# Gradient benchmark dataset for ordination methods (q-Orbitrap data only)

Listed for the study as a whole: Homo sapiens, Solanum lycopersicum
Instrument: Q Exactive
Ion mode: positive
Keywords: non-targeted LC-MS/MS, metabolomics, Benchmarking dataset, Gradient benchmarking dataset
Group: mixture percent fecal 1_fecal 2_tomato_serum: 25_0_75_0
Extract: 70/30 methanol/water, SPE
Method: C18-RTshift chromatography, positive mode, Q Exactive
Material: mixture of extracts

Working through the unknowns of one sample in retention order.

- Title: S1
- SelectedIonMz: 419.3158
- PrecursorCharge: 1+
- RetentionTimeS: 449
79.0544/0.43 "C6H7+"|81.0700/0.55 "C6H9+"|91.0542/0.64 "C7H7+"|93.0698/0.49 "C7H9+"|95.0855/0.41 "C7H11+"|105.0697/0.39 "C8H9+"|117.0695/0.42 "C9H9+"|119.0853/0.44 "C9H11+"|121.1009/0.38|131.0854/0.51 "C10H11+"
145.1010/0.50 "C11H13+"|157.1009/0.38 "C12H13+"|171.1165/0.45 "C13H15+"|295.2417/1.00
ID: C26H43O4+; most likely C26H42O4 as [M+H]+. No structure assigned. Class: Glycerolipids. Confidence 0.78.
Ranked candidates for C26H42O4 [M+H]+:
  CCC=CCC=CCC=CCC=CCC=CCC=CCC(COCC(O)CO)OC, p=0.51
  something else, p=0.49

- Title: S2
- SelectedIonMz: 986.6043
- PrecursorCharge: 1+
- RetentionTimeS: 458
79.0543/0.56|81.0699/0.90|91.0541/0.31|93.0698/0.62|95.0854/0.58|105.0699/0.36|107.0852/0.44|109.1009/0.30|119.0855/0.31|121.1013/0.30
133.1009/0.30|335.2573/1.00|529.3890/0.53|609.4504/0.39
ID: Fragments with one fitting formula: 119.0855 C9H11+, 109.1009 C8H13+, 107.0852 C8H11+, 105.0699 C8H9+, 95.0854 C7H11+, 93.0698 C7H9+, 91.0541 C7H7+, 81.0699 C6H9+, 79.0543 C6H7+.

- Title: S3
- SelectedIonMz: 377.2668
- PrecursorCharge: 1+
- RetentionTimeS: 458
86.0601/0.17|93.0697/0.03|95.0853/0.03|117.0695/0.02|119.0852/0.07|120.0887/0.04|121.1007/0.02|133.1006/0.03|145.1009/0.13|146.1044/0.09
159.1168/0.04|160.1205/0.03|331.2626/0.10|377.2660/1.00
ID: Fragments with one fitting formula: 159.1168 C12H15+, 145.1009 C11H13+, 119.0852 C9H11+, 117.0695 C9H9+, 95.0853 C7H11+, 93.0697 C7H9+, 86.0601 C4H8NO+.

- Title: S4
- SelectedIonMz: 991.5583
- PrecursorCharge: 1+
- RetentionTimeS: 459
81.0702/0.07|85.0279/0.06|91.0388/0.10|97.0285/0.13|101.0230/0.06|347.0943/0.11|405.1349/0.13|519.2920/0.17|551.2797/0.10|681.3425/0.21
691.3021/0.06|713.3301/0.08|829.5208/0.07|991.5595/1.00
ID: Fragments with one fitting formula: 101.0230 C4H5O3+, 97.0285 C5H5O2+, 91.0388 C3H7O3+, 85.0279 C4H5O2+, 81.0702 C6H9+.

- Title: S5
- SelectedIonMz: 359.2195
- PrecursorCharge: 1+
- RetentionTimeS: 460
70.0654/0.02|81.0337/0.02|81.0700/0.02|88.0756/0.02|95.0855/0.03 "C7H11+"|109.0283/0.03 "C6H5O2+"|119.0849/0.02|125.0231/0.02|185.1328/0.02|281.2266/0.03
289.1418/0.02|313.2126/0.02|341.2084/0.59 "C20H30NaO3+"|359.2186/1.00 "C20H32NaO4+ (precursor)"
ID: Tentatively CC(C)=CCCC(=CCCC(C)=CCCC(=CCO)CO)C(=O)O or a related isomer (C20H32O4, [M+Na]+). Confidence 0.58.
Ranked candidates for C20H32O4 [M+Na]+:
  CC(C)=CCCC(=CCCC(C)=CCCC(=CCO)CO)C(=O)O, p=0.27
  CCC=CCC(O)C=CC1CCC(=O)C1CCCCCCC(=O)O, p=0.09
  something else, p=0.64

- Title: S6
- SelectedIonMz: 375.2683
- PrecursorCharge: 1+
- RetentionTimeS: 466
81.0700/0.55 "C6H9+"|91.0542/0.45 "C7H7+"|93.0698/0.81 "C7H9+"|95.0491/0.41 "C6H7O+"|95.0854/0.52 "C7H11+"|105.0698/1.00 "C8H9+"|107.0854/0.49 "C8H11+"|119.0854/0.92 "C9H11+"|121.1010/0.81|131.0854/0.52 "C10H11+"
133.1010/0.54|145.1010/0.71 "C11H13+"|157.1012/0.48 "C12H13+"|159.1166/0.39 "C12H15+"
ID: Best ion formula, uncertain: C27H35O+. Confidence 0.74.
Ranked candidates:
  3-hydroxy-10'-apo-alpha-carotenal, CC(C=CC=O)=CC=CC=C(C)C=CC=C(C)C=CC1C(C)=CC(O)CC1(C)C as [M+H-H2O]+, p=0.13
  CC(C=CC=O)=CC=CC=C(C)C=CC=C(C)C=CC1C(C)=CC=CC1(C)C as [M+H]+ (in silico), p=0.09
  something else, p=0.78

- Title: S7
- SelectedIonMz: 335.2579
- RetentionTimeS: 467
81.0699/0.79 "C6H9+"|91.0541/0.33 "C7H7+"|93.0698/0.58 "C7H9+"|95.0854/0.72 "C7H11+"|107.0853/0.41 "C8H11+"|109.1010/0.39 "C8H13+"|121.1010/0.57|131.0854/0.36 "C10H11+"|133.1010/0.38|135.1166/0.40
145.1013/0.28 "C11H13+"|219.2104/0.62 "C16H27+"|317.2473/0.81 "C21H33O2+"|335.2574/1.00 "C21H35O3+ (precursor)"
ID: A weak lead: MG 18:3, C21H36O4, [M+H-H2O]+. Confidence 0.66.

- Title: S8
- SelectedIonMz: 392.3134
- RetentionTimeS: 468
81.0185/1.00|94.0263/0.38 "C3H5NNaO+"|108.0421/0.12 "C4H7NNaO+"|137.0592/0.20 "C8H9O2+"|145.1008/0.13 "C11H13+"|149.0228/0.22|150.0891/0.14 "C7H13NNaO+"|178.1203/0.17 "C9H17NNaO+"|221.1747/0.54|250.1774/0.17 "C13H25NNaO2+"
262.1776/0.12 "C14H25NNaO2+"|276.1933/0.25 "C15H27NNaO2+"|374.3022/0.19 "C22H41NNaO2+"|392.3139/0.40 "C22H43NNaO3+ (precursor)"
ID: Best ion formula, uncertain: C22H43NNaO3+. Confidence 0.66.

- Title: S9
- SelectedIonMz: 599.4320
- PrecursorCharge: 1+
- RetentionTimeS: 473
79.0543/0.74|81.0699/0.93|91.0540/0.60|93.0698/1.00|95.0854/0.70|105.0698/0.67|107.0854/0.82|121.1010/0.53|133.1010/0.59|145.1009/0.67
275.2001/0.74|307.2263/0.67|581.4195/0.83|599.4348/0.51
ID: Formula candidates: C37H59O6+ (100% of fragment height). Under C37H59O6+: fragments: 581.4195 C37H57O5+, 307.2263 C19H31O3+, 275.2001 C18H27O2+, 145.1009 C11H13+, 107.0854 C8H11+, 105.0698 C8H9+, 95.0854 C7H11+, 93.0698 C7H9+, 91.0540 C7H7+, 81.0699 C6H9+, 79.0543 C6H7+.

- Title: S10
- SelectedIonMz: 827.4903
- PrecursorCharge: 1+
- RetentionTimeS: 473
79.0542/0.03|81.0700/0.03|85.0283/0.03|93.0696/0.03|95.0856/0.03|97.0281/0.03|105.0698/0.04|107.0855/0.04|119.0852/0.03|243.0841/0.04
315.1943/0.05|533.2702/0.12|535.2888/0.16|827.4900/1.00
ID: Fragments with one fitting formula: 119.0852 C9H11+, 107.0855 C8H11+, 105.0698 C8H9+, 97.0281 C5H5O2+, 95.0856 C7H11+, 93.0696 C7H9+, 85.0283 C4H5O2+, 81.0700 C6H9+, 79.0542 C6H7+.

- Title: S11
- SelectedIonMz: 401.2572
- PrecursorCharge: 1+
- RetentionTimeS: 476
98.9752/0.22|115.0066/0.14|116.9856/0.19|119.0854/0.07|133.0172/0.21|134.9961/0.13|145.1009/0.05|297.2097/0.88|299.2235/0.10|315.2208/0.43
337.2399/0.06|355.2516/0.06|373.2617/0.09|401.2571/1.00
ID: Precursor loses CO to 373.2617. Fragments with one fitting formula: 145.1009 C11H13+, 119.0854 C9H11+.

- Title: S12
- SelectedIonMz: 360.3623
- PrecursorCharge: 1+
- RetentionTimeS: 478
91.0542/0.08 "C7H7+"|117.0697/0.03|119.0854/1.00 "C9H11+"|240.2683/0.11 "C16H34N+"|242.2850/0.02|360.3619/0.39 "C25H46N+ (precursor)"
ID: Tentatively (4-ethylphenyl)methyl-dimethyl-tetradecylazanium, CCCCCCCCCCCCCC[N+](C)(C)Cc1ccc(CC)cc1 or a related isomer (C25H46N, [M]+). Class: Benzene and substituted derivatives. Confidence 0.62.
Ranked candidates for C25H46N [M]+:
  (4-ethylphenyl)methyl-dimethyl-tetradecylazanium, CCCCCCCCCCCCCC[N+](C)(C)Cc1ccc(CC)cc1, p=0.62
  something else, p=0.38

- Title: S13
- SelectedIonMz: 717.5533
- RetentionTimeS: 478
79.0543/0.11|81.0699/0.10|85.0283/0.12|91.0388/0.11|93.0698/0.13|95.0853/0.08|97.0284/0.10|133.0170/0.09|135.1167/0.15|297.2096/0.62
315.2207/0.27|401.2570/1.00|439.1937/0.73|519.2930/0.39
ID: Fragments with one fitting formula: 97.0284 C5H5O2+, 95.0853 C7H11+, 93.0698 C7H9+, 91.0388 C3H7O3+, 85.0283 C4H5O2+, 81.0699 C6H9+, 79.0543 C6H7+.

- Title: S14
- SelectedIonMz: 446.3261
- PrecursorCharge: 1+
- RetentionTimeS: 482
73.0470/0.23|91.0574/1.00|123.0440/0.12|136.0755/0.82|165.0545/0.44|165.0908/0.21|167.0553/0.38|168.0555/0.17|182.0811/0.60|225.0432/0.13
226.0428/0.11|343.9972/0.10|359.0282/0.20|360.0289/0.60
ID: The ion is C27H44NO4+.

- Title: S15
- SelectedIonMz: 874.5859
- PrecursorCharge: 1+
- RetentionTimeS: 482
81.0699/0.06 "C6H9+"|95.0854/0.07 "C7H11+"|107.0853/0.09 "C8H11+"|109.1007/0.07 "C8H13+"|126.0219/0.40 "C2H8NO3S+"|133.1008/0.10|135.1167/0.07|147.1167/0.07|161.1323/0.10 "C12H17+"|215.1792/0.10 "C16H23+"
321.2569/0.13 "C24H33+"|339.2679/0.25 "C24H35O+"|357.2786/0.10 "C24H37O2+"|464.2820/1.00 "C26H42NO4S+"
ID: C50H84NO9S+; most likely C50H83NO9S as [M+H]+. No structure assigned. Class: Steroids and steroid derivatives. Confidence 0.86.
Ranked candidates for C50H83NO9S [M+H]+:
  CC(CCC(=O)OC1CCC2(C)C(CCC3C2CC(O)C2(C)C(C(C)CCC(=O)NCCS(=O)(=O)O)CCC32)C1)C1CCC2C3C(O)CC4CC(O)CCC4(C)C3CCC12C, p=0.22
  CC(CCC(=O)OC1CCC2(C)C(CCC3C2CC(O)C2(C)C(C(C)CCC(=O)NCCS(=O)(=O)O)CCC32)C1)C1CCC2C3CCC4CC(O)CCC4(C)C3CC(O)C12C (in silico), p=0.12
  CC(CCC(=O)OC1CCC2(C)C(C1)CC(O)C1C2CCC2(C)C(C(C)CCC(=O)NCCS(=O)(=O)O)CCC12)C1CCC2C3C(O)CC4CC(O)CCC4(C)C3CCC12C, p=0.09
  CC(CCC(=O)OC1CC2CC(O)CCC2(C)C2CCC3(C)C(C(C)CCC(=O)NCCS(=O)(=O)O)CCC3C12)C1CCC2C3C(O)CC4CC(O)CCC4(C)C3CCC12C, p=0.04
  something else, p=0.53

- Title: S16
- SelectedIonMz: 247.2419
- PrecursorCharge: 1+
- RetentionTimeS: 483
79.0543/0.30 "C6H7+"|81.0699/0.63 "C6H9+"|83.0857/0.20 "C6H11+"|93.0698/0.42 "C7H9+"|95.0854/0.71 "C7H11+"|107.0853/0.25 "C8H11+"|109.1011/0.39 "C8H13+"|121.1011/0.83|124.0867/0.37|135.1167/0.85
149.1323/0.24 "C11H17+"|225.0428/1.00|227.0224/0.17|247.2420/0.90 "C18H31+ (precursor)"
ID: The ion is C18H31+. Confidence 0.97.

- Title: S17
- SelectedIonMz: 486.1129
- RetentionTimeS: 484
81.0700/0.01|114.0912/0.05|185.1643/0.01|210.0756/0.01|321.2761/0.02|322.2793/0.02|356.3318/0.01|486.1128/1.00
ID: Fragments with one fitting formula: 114.0912 C6H12NO+, 81.0700 C6H9+.

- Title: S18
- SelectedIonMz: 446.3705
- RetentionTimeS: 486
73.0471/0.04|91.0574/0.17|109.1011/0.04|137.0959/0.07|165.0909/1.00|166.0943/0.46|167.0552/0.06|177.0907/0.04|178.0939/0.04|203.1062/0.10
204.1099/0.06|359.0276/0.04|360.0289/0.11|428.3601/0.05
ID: Fragments with one fitting formula: 165.0909 C10H13O2+, 137.0959 C9H13O+.

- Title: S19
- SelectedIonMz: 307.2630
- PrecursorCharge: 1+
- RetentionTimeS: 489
79.0544/0.12 "C6H7+"|81.0700/1.00 "C6H9+"|93.0698/0.15 "C7H9+"|95.0855/0.94 "C7H11+"|107.0854/0.14 "C8H11+"|109.1011/0.44 "C8H13+"|121.1011/0.13|123.1167/0.24|135.1167/0.08|137.1323/0.11 "C10H17+"
173.1325/0.08|243.2108/0.12 "C18H27+"|261.2212/0.13 "C18H29O+"|307.2629/0.17 "C20H35O2+ (precursor)"
ID: C20H35O2+; most likely C20H34O2 as [M+H]+. No structure assigned. Class: Fatty Acyls. Confidence 0.97.

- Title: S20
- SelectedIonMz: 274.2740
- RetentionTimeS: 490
70.0653/0.06|71.0858/0.02 "C5H11+"|79.0542/0.02 "C6H7+"|81.0335/0.07|81.0700/0.01 "C6H9+"|88.0757/0.12|93.0693/0.01 "C7H9+"|95.0491/0.14|102.0914/0.03|106.0862/0.08
107.0491/0.03|230.2475/0.01 "C14H32NO+"|256.2634/0.06 "C16H34NO+"|274.2738/1.00 "C16H36NO2+ (precursor)"
ID: The ion is C16H36NO2+. Class: Fatty Acyls. Confidence 1.00.

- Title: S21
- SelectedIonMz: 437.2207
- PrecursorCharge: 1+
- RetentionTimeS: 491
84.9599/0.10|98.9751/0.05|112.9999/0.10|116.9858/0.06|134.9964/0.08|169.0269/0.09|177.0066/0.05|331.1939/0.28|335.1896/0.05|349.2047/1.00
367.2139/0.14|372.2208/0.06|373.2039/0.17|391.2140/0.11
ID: Precursor loses CH2O2 to 391.2140, CH2O2 + H2O to 373.2039.

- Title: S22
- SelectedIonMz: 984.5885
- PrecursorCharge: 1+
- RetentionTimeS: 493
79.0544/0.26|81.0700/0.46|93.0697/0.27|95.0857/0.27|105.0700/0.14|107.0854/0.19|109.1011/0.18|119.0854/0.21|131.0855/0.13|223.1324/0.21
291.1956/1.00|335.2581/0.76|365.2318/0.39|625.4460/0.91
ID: Fragments with one fitting formula: 131.0855 C10H11+, 119.0854 C9H11+, 109.1011 C8H13+, 107.0854 C8H11+, 105.0700 C8H9+, 95.0857 C7H11+, 93.0697 C7H9+, 81.0700 C6H9+, 79.0544 C6H7+.

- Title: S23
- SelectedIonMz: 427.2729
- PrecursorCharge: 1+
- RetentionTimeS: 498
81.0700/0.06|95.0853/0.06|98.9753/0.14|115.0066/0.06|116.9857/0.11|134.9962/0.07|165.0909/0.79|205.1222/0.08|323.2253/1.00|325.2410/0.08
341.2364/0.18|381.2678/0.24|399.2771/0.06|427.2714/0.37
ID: Formula candidates: C21H39N4O3S+ (79% of fragment height). Precursor loses CH2O2 to 381.2678. Fragments with one fitting formula: 165.0909 C10H13O2+, 95.0853 C7H11+, 81.0700 C6H9+.

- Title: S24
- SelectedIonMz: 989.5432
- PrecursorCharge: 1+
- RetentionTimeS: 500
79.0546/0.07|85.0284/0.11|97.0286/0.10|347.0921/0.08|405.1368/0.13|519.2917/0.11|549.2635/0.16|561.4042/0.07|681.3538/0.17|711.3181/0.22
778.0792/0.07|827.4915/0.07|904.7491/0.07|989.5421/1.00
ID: Precursor loses C6H10O5 to 827.4915. Fragments with one fitting formula: 97.0286 C5H5O2+, 85.0284 C4H5O2+, 79.0546 C6H7+.

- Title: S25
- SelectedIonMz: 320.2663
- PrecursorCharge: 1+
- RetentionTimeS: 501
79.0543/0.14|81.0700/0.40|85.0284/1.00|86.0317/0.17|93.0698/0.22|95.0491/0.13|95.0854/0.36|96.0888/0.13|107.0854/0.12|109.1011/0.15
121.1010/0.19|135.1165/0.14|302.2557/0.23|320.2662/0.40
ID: Precursor loses H2O to 302.2557. Fragments with one fitting formula: 109.1011 C8H13+, 107.0854 C8H11+, 95.0854 C7H11+, 95.0491 C6H7O+, 93.0698 C7H9+, 85.0284 C4H5O2+, 81.0700 C6H9+, 79.0543 C6H7+.

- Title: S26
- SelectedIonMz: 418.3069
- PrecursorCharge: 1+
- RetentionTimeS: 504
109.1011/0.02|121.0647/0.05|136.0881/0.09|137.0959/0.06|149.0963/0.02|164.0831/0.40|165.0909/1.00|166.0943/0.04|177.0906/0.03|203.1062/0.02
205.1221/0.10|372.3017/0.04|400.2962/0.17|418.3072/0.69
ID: Formula candidates: C24H40N3O3+ (96% of fragment height). The first would be C24H39N3O3 as [M+H]+. Under C24H40N3O3+: fragments: 400.2962 C24H38N3O2+, 372.3017 C23H38N3O+, 205.1221 C13H17O2+, 165.0909 C10H13O2+, 137.0959 C9H13O+, 121.0647 C8H9O+. Precursor loses H2O to 400.2962.

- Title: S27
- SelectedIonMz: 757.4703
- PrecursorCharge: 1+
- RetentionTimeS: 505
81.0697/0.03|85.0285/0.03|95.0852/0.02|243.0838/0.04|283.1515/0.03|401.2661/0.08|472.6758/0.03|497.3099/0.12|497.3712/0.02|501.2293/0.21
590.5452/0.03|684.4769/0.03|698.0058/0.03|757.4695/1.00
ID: Fragments with one fitting formula: 95.0852 C7H11+, 85.0285 C4H5O2+, 81.0697 C6H9+.

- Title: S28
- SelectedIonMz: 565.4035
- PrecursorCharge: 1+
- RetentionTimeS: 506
93.0697/0.31 "C7H9+"|95.0854/0.30 "C7H11+"|105.0699/0.42 "C8H9+"|119.0854/0.54 "C9H11+"|121.1012/0.47|133.1011/0.37|143.0855/0.32 "C11H11+"|145.1008/0.35 "C11H13+"|157.1011/0.48 "C12H13+"|165.0907/0.27 "C10H13O2+"
171.1163/0.23 "C13H15+"|209.1329/0.22 "C16H17+"|221.1535/0.39 "C14H21O2+"|565.4041/1.00 "C40H53O2+ (precursor)"
ID: Tentatively CC(C#CC1=C(C)CC(O)CC1(C)C)=CC=CC(C)=CC=CC=C(C)C=CC=C(C)C#CC1C(C)=CC(O)CC1(C)C or a related isomer (C40H52O2, [M+H]+). Class: Prenol lipids. Confidence 0.51.
Ranked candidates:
  violaxanthin, CC(C=CC=C(C)C=CC12OC1(C)CC(O)CC2(C)C)=CC=CC=C(C)C=CC=C(C)C=CC12OC1(C)CC(O)CC2(C)C as [M+H-2H2O]+, p=0.05
  CC(C#CC1=C(C)CC(O)CC1(C)C)=CC=CC(C)=CC=CC=C(C)C=CC=C(C)C#CC1C(C)=CC(O)CC1(C)C as [M+H]+, p=0.05
  something else, p=0.90

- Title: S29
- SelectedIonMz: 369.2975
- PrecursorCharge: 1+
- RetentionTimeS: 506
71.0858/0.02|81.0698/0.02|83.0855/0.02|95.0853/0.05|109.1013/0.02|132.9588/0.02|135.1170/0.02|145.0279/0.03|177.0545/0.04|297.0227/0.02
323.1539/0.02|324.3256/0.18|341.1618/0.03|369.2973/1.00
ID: Fragments with one fitting formula: 109.1013 C8H13+, 95.0853 C7H11+, 83.0855 C6H11+, 81.0698 C6H9+, 71.0858 C5H11+.
